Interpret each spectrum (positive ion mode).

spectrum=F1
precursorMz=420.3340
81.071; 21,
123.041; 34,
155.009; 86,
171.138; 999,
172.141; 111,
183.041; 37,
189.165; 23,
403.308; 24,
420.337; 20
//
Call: Best ion formula, uncertain: C22H46NO6+. This scan alone may not settle the call. Retention time: 10.0 min.
Assigned peaks: 420.337 C22H46NO6+ precursor | 171.138 C10H19O2+

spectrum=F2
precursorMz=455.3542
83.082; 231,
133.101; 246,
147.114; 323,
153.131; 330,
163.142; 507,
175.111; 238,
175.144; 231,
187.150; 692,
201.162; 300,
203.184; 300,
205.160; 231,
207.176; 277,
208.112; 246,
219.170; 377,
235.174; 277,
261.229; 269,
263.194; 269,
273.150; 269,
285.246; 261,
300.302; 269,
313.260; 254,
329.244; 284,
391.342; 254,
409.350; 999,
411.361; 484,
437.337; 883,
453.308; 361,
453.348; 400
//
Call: Best ion formula, uncertain: C30H47O3+. Retention time: 10.1 min.

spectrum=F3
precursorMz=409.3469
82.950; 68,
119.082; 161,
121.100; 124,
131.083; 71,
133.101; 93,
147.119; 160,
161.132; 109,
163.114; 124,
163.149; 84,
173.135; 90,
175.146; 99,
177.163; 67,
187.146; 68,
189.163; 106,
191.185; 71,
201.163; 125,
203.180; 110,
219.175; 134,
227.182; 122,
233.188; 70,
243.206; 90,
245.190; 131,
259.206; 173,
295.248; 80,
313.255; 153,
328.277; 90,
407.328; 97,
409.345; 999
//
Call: Best ion formula, uncertain: C29H45O+. Retention time: 10.0 min.

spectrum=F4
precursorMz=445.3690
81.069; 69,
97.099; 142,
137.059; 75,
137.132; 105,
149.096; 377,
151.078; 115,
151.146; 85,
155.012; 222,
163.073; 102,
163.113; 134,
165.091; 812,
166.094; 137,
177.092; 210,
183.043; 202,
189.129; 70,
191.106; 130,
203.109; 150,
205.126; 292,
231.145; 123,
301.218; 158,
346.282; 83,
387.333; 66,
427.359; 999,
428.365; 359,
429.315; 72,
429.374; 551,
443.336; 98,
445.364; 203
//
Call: Ion formula C29H49O3+; adduct and structure open. This scan alone may not settle the call. Retention time: 10.1 min.

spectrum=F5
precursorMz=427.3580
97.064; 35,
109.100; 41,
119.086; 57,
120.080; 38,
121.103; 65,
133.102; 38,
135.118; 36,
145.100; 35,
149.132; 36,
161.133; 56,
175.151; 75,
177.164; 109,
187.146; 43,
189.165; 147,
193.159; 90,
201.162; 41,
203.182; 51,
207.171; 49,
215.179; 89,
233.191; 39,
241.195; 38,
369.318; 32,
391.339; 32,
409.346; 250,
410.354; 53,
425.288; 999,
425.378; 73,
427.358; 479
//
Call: C29H47O2+; most likely C29H46O2 as [M+H]+. No structure assigned. Retention time: 10.0 min.

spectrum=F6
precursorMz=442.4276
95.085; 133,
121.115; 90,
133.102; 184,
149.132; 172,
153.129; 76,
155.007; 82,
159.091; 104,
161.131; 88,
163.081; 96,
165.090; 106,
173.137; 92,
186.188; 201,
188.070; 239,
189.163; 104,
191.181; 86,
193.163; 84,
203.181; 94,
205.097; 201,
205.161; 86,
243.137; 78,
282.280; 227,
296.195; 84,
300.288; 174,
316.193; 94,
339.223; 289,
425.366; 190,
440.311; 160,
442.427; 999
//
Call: Best ion formula, uncertain: C27H56NO3+. This scan alone may not settle the call. Retention time: 9.9 min.

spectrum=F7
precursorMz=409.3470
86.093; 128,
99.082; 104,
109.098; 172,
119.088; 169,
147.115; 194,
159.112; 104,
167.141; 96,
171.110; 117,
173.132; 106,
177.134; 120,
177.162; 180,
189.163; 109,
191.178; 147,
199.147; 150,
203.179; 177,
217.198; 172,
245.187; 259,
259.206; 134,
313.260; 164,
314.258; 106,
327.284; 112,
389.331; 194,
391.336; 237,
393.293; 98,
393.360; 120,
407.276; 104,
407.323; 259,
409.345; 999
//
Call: Best ion formula, uncertain: C29H45O+. Some main peaks are unassigned, so the spectrum may be mixed. Retention time: 10.0 min.

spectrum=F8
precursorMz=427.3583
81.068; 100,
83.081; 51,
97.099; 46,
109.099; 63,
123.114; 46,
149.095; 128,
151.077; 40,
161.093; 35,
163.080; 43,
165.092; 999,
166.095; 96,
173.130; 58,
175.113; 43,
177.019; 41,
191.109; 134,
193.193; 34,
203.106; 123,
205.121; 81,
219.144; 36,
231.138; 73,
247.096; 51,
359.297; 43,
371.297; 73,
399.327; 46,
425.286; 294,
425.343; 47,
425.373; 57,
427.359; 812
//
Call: C29H47O2+; most likely C29H46O2 as [M+H]+. No structure assigned. Retention time: 10.1 min.

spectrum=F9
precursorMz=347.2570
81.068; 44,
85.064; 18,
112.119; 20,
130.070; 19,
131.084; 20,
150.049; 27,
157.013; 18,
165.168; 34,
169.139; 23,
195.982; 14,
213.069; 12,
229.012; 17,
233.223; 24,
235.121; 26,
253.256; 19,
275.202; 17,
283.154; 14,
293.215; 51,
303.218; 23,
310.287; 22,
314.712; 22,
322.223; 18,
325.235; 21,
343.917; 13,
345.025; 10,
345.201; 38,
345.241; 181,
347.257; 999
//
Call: Best ion formula, uncertain: C20H36NaO3+. This scan alone may not settle the call. Retention time: 10.1 min.

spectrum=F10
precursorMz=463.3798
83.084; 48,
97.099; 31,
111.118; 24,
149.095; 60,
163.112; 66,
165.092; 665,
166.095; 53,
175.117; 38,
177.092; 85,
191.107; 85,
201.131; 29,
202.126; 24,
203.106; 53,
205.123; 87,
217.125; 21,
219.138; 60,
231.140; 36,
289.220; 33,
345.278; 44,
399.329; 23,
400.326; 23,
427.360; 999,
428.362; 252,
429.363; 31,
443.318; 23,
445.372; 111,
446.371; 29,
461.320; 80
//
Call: Ion formula C29H51O4+; adduct and structure open. This scan alone may not settle the call. Retention time: 10.1 min.

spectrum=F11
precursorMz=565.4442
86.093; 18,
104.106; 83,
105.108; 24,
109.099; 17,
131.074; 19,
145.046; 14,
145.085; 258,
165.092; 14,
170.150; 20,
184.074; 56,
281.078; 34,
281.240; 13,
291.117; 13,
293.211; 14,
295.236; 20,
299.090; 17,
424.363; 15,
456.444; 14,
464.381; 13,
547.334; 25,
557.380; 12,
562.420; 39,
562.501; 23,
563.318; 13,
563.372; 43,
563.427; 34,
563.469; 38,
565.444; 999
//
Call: Tentatively the lipid LPC O-22:1 (C30H62NO6P, [M+H]+). What was isolated is the M+1 isotope of that ion. Retention time: 10.0 min.

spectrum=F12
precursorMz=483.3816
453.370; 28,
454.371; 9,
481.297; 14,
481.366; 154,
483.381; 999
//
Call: Best ion formula, uncertain: C30H52NaO3+. This scan alone may not settle the call. Retention time: 10.0 min.

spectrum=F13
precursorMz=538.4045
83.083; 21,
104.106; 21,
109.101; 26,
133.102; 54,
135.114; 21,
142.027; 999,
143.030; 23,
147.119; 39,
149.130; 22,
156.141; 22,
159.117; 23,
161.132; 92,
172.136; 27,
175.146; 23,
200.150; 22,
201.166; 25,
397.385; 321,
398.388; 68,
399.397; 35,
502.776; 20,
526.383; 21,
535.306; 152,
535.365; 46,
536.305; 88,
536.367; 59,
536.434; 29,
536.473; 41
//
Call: Tentatively CCC(CCC(C)C1CCC2C3CC=C4CC(OP(=O)(O)OCCN)CCC4(C)C3CCC12C)C(C)C or a related isomer (C31H56NO4P, [M+H]+). This scan alone may not settle the call. Retention time: 10.1 min.
Assigned peaks: 161.132 C12H17+ | 142.027 C2H9NO4P+ | 133.102 C10H13+
Ranked candidates: CCC(CCC(C)C1CCC2C3CC=C4CC(OP(=O)(O)OCCN)CCC4(C)C3CCC12C)C(C)C as [M+H]+ 12% | C=COP(=O)(OCC)OC1CCC2(C)C(=CCC3C2CCC2(C)C(C(C)CCCC(C)C)CCC32)C1 as [M+NH4]+ 4% | none of these 84%

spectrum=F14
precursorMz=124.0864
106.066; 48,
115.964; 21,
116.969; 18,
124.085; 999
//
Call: Reads as inorganic or metal-containing ion. This scan alone may not settle the call. Retention time: 10.0 min.

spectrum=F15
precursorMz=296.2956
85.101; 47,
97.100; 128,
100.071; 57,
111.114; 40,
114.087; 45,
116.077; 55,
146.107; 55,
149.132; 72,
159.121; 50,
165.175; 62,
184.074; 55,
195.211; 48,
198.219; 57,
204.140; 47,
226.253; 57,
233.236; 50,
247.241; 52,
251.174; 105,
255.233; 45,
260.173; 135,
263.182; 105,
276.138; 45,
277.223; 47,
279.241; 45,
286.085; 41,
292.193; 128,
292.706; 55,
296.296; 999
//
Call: Fragments with one fitting formula: 85.101 C6H13+. Retention time: 10.0 min.

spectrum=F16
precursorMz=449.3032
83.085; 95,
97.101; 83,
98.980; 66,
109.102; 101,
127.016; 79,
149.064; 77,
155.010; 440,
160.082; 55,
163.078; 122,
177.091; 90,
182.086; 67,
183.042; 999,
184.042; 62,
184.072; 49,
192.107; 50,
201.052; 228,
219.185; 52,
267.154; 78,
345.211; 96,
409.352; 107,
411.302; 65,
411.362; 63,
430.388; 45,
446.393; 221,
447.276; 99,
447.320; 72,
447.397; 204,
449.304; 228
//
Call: Best ion formula, uncertain: C23H46O6P+. This scan alone may not settle the call. Retention time: 10.1 min.
Assigned peaks: 449.304 C23H46O6P+ precursor | 201.052 C5H14O6P+ | 183.042 C5H12O5P+ | 177.091 C11H13O2+ | 155.010 C3H8O5P+ | 127.016 C2H8O4P+ | 109.102 C8H13+ | 97.101 C7H13+ | 83.085 C6H11+
Ranked candidates for C23H45O6P [M+H]+: CCCCCCCCC=CCCCCCCCC1OCC(COP(=O)(OC)OC)O1 22% | none of these 78%

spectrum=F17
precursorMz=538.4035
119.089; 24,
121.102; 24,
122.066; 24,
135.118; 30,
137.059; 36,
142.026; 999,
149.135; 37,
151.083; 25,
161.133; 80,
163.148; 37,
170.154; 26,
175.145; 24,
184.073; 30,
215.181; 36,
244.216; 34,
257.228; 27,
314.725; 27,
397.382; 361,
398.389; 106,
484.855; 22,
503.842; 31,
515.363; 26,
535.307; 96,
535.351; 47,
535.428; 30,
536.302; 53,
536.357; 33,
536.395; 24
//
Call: C31H57NO4P+; most likely C31H56NO4P as [M+H]+. No structure assigned. Likely class: Steroids and steroid derivatives. Retention time: 10.1 min.
Assigned peaks: 397.382 C29H49+ | 161.133 C12H17+ | 142.026 C2H9NO4P+
Ranked candidates for C31H56NO4P [M+H]+: CCC(CCC(C)C1CCC2C3CC=C4CC(OP(=O)(O)OCCN)CCC4(C)C3CCC12C)C(C)C 30% | none of these 70%

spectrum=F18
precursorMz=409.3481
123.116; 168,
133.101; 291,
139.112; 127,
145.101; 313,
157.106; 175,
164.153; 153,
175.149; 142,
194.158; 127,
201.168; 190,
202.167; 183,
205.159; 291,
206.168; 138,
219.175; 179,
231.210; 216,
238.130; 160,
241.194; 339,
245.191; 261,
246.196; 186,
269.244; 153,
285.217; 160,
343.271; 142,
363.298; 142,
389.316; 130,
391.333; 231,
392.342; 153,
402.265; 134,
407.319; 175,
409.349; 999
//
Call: Best ion formula, uncertain: C29H45O+. Retention time: 10.0 min.

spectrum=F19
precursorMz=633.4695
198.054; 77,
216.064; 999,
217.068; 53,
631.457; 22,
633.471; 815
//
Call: Best ion formula, uncertain: C36H66NaO7+. This ion alone may not settle the call. Retention time: 10.1 min.

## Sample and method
Organism or sample type: Mus musculus
MS platform: maXis
Preparation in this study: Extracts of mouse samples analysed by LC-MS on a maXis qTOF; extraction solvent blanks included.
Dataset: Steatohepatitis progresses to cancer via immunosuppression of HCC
